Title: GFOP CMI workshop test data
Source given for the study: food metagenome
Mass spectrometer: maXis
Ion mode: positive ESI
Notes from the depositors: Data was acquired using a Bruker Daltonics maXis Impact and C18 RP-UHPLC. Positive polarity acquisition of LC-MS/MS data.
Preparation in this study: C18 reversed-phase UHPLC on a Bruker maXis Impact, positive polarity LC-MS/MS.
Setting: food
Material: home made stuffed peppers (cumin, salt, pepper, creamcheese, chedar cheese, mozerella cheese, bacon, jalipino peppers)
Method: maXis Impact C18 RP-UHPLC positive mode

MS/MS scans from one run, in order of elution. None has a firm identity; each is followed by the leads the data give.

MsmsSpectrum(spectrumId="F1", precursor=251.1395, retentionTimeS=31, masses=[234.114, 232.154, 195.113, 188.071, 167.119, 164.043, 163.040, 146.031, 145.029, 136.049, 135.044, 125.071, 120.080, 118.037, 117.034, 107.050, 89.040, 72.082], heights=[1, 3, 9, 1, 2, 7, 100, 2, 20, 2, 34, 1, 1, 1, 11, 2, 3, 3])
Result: [M+H]+ of C13H18N2O3, probably Caffeoyl putrescin, NCCCCNC(=O)C=Cc1ccc(O)c(O)c1. Class: Cinnamic acids and derivatives.
Fragment ions: 195.113 = C10H15N2O2+; 163.040 = C9H7O3+ caffeoyl acylium; 135.044 = C8H7O2+; 117.034 = C8H5O+
Structure candidates for C13H18N2O3 [M+H]+, most likely first: Caffeoyl putrescin, NCCCCNC(=O)C=Cc1ccc(O)c(O)c1 (88%); none of these (12%)

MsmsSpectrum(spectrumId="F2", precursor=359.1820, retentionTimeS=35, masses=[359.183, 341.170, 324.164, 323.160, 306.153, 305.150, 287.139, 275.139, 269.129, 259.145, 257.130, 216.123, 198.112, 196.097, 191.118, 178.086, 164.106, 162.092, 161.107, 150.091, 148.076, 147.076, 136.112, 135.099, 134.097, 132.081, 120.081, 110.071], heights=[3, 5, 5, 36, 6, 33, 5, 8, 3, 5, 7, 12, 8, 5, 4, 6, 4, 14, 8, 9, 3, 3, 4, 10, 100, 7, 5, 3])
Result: C16H27N2O7+; most likely C16H26N2O7 as [M+H]+. No structure assigned.
Fragment ions: 359.183 = C16H27N2O7+ precursor; 341.170 = C16H25N2O6+; 323.160 = C16H23N2O5+; 305.150 = C16H21N2O4+; 287.139 = C16H19N2O3+; 275.139 = C15H19N2O3+; 259.145 = C15H19N2O2+; 257.130 = C15H17N2O2+; 216.123 = C10H18NO4+; 198.112 = C10H16NO3+; 196.097 = C10H14NO3+; 178.086 = C10H12NO2+; 162.092 = C10H12NO+; 161.107 = C10H13N2+; 150.091 = C9H12NO+; 136.112 = C9H14N+; 134.097 = C9H12N+; 132.081 = C9H10N+; 120.081 = C8H10N+
Structure candidates for C16H26N2O7 [M+H]+, most likely first: O=Cc1ccc(CO)n1CCCCNCC(=O)C(O)C(O)C(O)CO (in silico) (15%); none of these (85%)

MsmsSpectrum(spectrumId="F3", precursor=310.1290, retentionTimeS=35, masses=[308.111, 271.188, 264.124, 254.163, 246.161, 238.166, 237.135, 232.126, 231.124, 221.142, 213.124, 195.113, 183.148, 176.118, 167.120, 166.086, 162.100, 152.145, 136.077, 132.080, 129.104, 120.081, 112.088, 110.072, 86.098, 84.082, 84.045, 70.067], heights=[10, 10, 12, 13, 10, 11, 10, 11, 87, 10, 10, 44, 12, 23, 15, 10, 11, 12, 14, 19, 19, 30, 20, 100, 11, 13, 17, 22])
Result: Composition C15H20NO6+; not identified further. This scan alone may not settle the call.

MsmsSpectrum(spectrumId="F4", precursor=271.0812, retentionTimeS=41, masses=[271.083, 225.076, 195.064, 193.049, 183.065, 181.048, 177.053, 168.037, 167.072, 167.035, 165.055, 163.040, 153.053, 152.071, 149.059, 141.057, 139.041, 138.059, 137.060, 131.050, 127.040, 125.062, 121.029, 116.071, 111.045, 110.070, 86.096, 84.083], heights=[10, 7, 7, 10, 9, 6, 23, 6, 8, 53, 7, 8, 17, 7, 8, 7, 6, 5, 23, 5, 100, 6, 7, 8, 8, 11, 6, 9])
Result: Fragments with one fitting formula: 116.071 C5H10NO2+, 86.096 C5H12N+. No confident formula. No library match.

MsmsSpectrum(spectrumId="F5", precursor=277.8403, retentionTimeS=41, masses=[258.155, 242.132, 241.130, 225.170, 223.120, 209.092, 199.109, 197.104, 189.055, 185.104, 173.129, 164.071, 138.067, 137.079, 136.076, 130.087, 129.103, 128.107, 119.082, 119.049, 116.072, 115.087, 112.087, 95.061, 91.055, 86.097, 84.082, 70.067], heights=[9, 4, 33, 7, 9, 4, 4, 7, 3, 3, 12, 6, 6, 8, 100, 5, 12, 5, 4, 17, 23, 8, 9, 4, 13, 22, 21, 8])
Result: No confident formula. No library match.

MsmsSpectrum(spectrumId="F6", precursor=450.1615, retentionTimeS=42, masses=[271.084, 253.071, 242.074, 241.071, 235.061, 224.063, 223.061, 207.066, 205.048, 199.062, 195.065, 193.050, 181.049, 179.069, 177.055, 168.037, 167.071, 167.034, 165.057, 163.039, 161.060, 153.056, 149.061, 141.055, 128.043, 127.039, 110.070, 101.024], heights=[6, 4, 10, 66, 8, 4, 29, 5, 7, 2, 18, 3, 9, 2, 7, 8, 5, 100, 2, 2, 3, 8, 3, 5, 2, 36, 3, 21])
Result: C18H28NO12+; most likely C18H24O12 as [M+NH4]+. No structure assigned. This scan alone may not settle the call.
Fragment ions: 271.084 = C12H15O7+; 253.071 = C12H13O6+; 241.071 = C11H13O6+; 235.061 = C12H11O5+; 223.061 = C11H11O5+; 207.066 = C11H11O4+; 205.048 = C11H9O4+; 195.065 = C10H11O4+; 181.049 = C9H9O4+; 177.055 = C10H9O3+; 167.071 = C9H11O3+; 167.034 = C8H7O4+; 153.056 = C8H9O3+; 141.055 = C7H9O3+; 127.039 = C6H7O3+; 101.024 = C4H5O3+

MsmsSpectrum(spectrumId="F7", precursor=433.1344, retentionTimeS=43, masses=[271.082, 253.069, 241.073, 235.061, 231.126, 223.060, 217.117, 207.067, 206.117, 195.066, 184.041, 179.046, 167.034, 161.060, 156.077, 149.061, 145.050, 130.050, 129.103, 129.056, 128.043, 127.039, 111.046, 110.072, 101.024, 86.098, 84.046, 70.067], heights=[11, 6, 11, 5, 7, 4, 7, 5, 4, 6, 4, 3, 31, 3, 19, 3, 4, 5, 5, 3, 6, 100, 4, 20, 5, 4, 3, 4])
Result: C18H25O12+; most likely C18H24O12 as [M+H]+. No structure assigned.
Fragment ions: 271.082 = C12H15O7+; 253.069 = C12H13O6+; 241.073 = C11H13O6+; 235.061 = C12H11O5+; 207.067 = C11H11O4+; 195.066 = C10H11O4+; 167.034 = C8H7O4+; 127.039 = C6H7O3+; 101.024 = C4H5O3+

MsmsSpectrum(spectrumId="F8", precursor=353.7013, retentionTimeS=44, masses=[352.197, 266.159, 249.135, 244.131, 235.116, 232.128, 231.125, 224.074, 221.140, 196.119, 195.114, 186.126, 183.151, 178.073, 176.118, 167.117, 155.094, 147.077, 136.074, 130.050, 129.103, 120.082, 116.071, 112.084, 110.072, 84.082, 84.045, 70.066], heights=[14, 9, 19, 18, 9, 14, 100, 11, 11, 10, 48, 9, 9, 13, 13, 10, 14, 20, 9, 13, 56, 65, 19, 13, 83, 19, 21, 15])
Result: Fragments with one fitting formula: 120.082 C8H10N+, 116.071 C5H10NO2+, 84.082 C5H10N+, 84.045 C4H6NO+, 70.066 C4H8N+. Commonly read as 120.082 (phenylalanine immonium), 84.082 (lysine or pipecolate immonium), 84.045 (glutamate or glutamine fragment), though other structures fit. No confident formula. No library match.

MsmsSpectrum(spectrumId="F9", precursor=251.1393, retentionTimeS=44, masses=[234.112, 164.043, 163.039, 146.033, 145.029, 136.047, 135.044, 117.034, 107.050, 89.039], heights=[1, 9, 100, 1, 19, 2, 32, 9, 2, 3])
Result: [M+H]+ of C13H18N2O3, probably Caffeoyl putrescin, NCCCCNC(=O)C=Cc1ccc(O)c(O)c1.
Fragment ions: 163.039 = C9H7O3+ caffeoyl acylium; 135.044 = C8H7O2+; 117.034 = C8H5O+
Structure candidates for C13H18N2O3 [M+H]+, most likely first: Caffeoyl putrescin, NCCCCNC(=O)C=Cc1ccc(O)c(O)c1 (88%); none of these (12%)

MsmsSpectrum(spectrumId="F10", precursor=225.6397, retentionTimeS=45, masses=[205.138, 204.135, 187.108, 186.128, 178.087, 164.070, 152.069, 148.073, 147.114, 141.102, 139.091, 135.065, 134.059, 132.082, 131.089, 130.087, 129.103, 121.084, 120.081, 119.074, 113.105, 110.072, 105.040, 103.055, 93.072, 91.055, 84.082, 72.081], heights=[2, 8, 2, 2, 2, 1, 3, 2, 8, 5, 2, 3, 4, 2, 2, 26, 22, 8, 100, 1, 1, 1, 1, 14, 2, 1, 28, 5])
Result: No confident formula. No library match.

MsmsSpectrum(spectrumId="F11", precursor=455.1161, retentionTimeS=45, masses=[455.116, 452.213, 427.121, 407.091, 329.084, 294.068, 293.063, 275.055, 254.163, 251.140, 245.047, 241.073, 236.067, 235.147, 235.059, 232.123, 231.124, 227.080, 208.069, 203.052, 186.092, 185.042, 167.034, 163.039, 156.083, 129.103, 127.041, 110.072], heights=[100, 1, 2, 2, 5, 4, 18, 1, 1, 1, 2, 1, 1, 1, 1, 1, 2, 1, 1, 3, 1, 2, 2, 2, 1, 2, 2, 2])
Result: C18H24NaO12+; most likely C18H24O12 as [M+Na]+. No structure assigned.
Fragment ions: 455.116 = C18H24NaO12+ precursor; 427.121 = C17H24NaO11+; 329.084 = C12H18NaO9+; 293.063 = C12H14NaO7+; 275.055 = C12H12NaO6+; 241.073 = C11H13O6+; 231.124 = C11H19O5+; 203.052 = C6H12NaO6+; 185.042 = C6H10NaO5+; 167.034 = C8H7O4+; 163.039 = C9H7O3+

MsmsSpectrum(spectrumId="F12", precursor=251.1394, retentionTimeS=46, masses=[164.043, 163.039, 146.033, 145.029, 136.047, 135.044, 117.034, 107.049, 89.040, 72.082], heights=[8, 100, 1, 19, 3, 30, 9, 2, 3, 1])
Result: [M+H]+ of C13H18N2O3, probably Caffeoyl putrescin, NCCCCNC(=O)C=Cc1ccc(O)c(O)c1. Class: Cinnamic acids and derivatives.
Fragment ions: 163.039 = C9H7O3+ caffeoyl acylium; 135.044 = C8H7O2+; 117.034 = C8H5O+
Structure candidates for C13H18N2O3 [M+H]+, most likely first: Caffeoyl putrescin, NCCCCNC(=O)C=Cc1ccc(O)c(O)c1 (88%); none of these (12%)

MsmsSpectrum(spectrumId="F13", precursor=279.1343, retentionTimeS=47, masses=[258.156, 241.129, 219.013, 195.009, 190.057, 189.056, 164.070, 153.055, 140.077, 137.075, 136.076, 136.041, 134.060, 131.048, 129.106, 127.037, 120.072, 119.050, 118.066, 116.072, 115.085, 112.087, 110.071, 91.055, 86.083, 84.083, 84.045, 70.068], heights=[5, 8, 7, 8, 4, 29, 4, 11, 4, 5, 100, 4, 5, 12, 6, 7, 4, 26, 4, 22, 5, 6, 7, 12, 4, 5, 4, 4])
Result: C14H19N2O4+; most likely C14H18N2O4 as [M+H]+. No structure assigned.
Fragment ions: 189.056 = C11H9O3+; 164.070 = C9H10NO2+; 153.055 = C8H9O3+; 136.076 = C8H10NO+; 136.041 = C7H6NO2+; 134.060 = C8H8NO+; 131.048 = C9H7O+; 119.050 = C8H7O+; 118.066 = C8H8N+; 116.072 = C5H10NO2+; 91.055 = C7H7+
Structure candidates for C14H18N2O4 [M+H]+, most likely first: tyrosyl-proline, NC(Cc1ccc(O)cc1)C(=O)N1CCCC1C(=O)O (14%); none of these (86%)

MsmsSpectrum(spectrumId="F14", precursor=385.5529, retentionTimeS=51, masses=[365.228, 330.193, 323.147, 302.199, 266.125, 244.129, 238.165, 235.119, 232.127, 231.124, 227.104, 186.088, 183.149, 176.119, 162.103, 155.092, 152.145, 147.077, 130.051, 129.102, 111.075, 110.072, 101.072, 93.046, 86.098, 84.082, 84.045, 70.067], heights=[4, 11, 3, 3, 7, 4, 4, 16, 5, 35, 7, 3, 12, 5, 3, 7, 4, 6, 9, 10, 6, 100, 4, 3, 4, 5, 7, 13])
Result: Fragments with one fitting formula: 84.045 C4H6NO+, 70.067 C4H8N+. No confident formula. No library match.

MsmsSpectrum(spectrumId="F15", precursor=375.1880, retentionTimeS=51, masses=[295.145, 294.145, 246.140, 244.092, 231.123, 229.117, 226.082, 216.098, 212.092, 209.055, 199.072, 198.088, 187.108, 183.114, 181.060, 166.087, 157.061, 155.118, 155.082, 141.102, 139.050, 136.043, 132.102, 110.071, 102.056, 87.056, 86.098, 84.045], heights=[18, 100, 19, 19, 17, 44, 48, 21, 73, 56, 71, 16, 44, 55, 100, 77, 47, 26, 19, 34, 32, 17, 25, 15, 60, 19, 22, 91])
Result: Tentatively Glu-Asn-Leu, CC(C)CC(NC(=O)C(CC(N)=O)NC(=O)C(N)CCC(=O)O)C(=O)O or a related isomer (C15H26N4O7, [M+H]+).
Fragment ions: 294.145 = C14H20N3O4+; 244.092 = C9H14N3O5+; 229.117 = C10H17N2O4+; 226.082 = C9H12N3O4+; 216.098 = C8H14N3O4+; 212.092 = C10H14NO4+; 199.072 = C8H11N2O4+; 198.088 = C8H12N3O3+; 187.108 = C8H15N2O3+; 183.114 = C9H15N2O2+; 181.060 = C8H9N2O3+; 166.087 = C9H12NO2+; 157.061 = C6H9N2O3+; 155.118 = C8H15N2O+; 155.082 = C7H11N2O2+; 141.102 = C7H13N2O+; 139.050 = C6H7N2O2+; 132.102 = C6H14NO2+; 110.071 = C5H8N3+; 102.056 = C4H8NO2+; 87.056 = C3H7N2O+; 84.045 = C4H6NO+
Structure candidates for C15H26N4O7 [M+H]+, most likely first: Glu-Asn-Leu, CC(C)CC(NC(=O)C(CC(N)=O)NC(=O)C(N)CCC(=O)O)C(=O)O (21%); Glu-Asn-Ile, CCC(C)C(NC(=O)C(CC(N)=O)NC(=O)C(N)CCC(=O)O)C(=O)O (7%); none of these (72%)

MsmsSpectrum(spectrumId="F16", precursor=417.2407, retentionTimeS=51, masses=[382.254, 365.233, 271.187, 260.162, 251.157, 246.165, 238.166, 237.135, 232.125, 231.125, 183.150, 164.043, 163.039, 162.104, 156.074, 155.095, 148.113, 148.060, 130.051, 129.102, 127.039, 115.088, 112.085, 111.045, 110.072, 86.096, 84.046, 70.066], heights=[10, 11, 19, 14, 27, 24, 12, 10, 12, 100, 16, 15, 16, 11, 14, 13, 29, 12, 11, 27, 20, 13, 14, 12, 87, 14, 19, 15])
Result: Fragments with one fitting formula: 148.113 C10H14N+, 115.088 C5H11N2O+, 86.096 C5H12N+, 84.046 C4H6NO+, 70.066 C4H8N+. Commonly read as 84.046 (glutamate or glutamine fragment), though other structures fit. No confident formula. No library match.

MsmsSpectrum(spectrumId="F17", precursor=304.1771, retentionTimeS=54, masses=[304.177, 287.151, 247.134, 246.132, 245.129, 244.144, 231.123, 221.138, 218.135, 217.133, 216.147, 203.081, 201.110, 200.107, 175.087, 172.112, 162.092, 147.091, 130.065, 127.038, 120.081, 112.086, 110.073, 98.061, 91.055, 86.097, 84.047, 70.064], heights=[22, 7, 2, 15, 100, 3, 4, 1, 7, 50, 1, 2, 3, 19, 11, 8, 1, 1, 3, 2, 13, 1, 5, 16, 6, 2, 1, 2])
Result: [M+H]+ of C15H21N5O2; probably N=C(N)NCCCC1NC(=O)C(Cc2ccccc2)NC1=O or a near isomer.
Fragment ions: 304.177 = C15H22N5O2+ precursor; 287.151 = C15H19N4O2+; 245.129 = C14H17N2O2+; 231.123 = C12H15N4O+; 217.133 = C13H17N2O+; 200.107 = C13H14NO+; 175.087 = C10H11N2O+; 172.112 = C12H14N+; 120.081 = C8H10N+; 98.061 = C5H8NO+; 91.055 = C7H7+
Structure candidates for C15H21N5O2 [M+H]+, most likely first: N=C(N)NCCCC1NC(=O)C(Cc2ccccc2)NC1=O (74%); none of these (26%)

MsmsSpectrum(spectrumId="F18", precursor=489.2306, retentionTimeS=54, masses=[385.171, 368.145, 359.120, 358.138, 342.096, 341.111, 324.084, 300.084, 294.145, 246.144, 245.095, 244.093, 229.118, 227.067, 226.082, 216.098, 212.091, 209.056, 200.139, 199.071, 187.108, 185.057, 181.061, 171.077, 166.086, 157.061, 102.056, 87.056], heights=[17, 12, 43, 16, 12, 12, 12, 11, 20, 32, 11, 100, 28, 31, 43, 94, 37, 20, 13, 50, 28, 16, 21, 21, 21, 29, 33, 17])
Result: Tentatively CCC(C)C(NC(=O)C(CC(N)=O)NC(=O)C(CCC(=O)O)NC(=O)C(N)CC(N)=O)C(=O)O or a related isomer (C19H32N6O9, [M+H]+).
Fragment ions: 359.120 = C13H19N4O8+; 342.096 = C13H16N3O8+; 300.084 = C11H14N3O7+; 294.145 = C14H20N3O4+; 244.093 = C9H14N3O5+; 226.082 = C9H12N3O4+; 216.098 = C8H14N3O4+; 212.091 = C10H14NO4+; 200.139 = C9H18N3O2+; 187.108 = C8H15N2O3+; 181.061 = C8H9N2O3+; 171.077 = C7H11N2O3+; 166.086 = C9H12NO2+; 157.061 = C6H9N2O3+; 102.056 = C4H8NO2+; 87.056 = C3H7N2O+
Structure candidates for C19H32N6O9 [M+H]+, most likely first: CCC(C)C(NC(=O)C(CC(N)=O)NC(=O)C(CCC(=O)O)NC(=O)C(N)CC(N)=O)C(=O)O (25%); CC(C)CC(NC(=O)C(CC(N)=O)NC(=O)C(CCC(=O)O)NC(=O)C(N)CC(N)=O)C(=O)O (in silico) (8%); none of these (67%)

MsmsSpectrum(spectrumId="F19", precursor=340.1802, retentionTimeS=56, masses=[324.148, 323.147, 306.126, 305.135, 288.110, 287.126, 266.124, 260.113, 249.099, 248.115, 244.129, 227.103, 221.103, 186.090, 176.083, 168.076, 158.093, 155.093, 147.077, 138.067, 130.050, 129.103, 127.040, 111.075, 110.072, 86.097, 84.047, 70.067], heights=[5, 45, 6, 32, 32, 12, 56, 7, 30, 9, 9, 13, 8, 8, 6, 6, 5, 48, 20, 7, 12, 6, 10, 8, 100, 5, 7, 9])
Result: Likely metal adduct ion.
